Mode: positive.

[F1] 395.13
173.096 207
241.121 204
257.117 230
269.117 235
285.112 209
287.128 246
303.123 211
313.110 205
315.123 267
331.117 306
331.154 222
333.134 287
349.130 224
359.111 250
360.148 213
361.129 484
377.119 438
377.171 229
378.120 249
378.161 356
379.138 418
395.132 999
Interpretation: Likely metal adduct ion. This scan alone may not settle the call. RT = 244 s

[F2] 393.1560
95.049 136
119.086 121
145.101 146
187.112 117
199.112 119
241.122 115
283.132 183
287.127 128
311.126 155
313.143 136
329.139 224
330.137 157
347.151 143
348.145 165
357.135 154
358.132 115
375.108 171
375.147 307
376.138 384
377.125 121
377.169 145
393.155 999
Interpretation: Small ions: 145.101 C11H13+, 119.086 C9H11+. RT = 246 s

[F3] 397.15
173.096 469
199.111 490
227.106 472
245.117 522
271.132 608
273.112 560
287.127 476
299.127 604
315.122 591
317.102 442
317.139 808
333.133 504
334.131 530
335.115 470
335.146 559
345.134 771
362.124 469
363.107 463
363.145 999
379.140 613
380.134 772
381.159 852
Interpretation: Likely metal adduct ion. RT = 244 s

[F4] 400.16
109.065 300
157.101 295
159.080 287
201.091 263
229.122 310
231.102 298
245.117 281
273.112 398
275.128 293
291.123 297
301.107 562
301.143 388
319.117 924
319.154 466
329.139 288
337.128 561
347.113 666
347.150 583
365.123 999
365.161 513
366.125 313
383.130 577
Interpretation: Small ions: 157.101 C12H13+. RT = 245 s

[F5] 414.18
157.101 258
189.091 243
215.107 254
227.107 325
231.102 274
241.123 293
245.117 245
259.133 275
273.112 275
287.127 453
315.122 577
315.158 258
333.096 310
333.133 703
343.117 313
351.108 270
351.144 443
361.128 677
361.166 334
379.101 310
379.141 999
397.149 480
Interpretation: Likely metal adduct ion. RT = 245 s

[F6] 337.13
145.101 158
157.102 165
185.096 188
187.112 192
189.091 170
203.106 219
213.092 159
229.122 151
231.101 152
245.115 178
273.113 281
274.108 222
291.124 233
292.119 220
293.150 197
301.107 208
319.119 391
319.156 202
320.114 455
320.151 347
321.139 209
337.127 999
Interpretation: Reads as calcium adduct ion (CaC14H23N3O4+). RT = 244 s

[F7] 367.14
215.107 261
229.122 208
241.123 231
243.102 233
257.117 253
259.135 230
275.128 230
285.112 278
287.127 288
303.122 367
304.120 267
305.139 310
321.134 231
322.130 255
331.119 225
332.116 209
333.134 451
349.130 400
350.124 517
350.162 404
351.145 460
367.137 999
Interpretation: Likely metal adduct ion. RT = 245 s

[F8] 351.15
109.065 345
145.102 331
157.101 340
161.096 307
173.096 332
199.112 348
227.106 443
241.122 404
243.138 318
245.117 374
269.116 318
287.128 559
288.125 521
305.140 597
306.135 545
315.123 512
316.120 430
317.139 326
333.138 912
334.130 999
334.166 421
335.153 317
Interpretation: Reads as calcium adduct ion (CaC14H31O5S+). RT = 246 s

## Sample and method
Source given for the study: environmental samples
MS platform: Q Exactive
Study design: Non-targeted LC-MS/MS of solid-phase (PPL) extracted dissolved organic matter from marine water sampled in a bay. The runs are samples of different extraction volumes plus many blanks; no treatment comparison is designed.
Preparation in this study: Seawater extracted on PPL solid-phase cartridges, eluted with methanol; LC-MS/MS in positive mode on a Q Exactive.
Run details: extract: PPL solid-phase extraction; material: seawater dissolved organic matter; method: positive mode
Project: Marine DOM Hawaii K-Bay Survey
MassIVE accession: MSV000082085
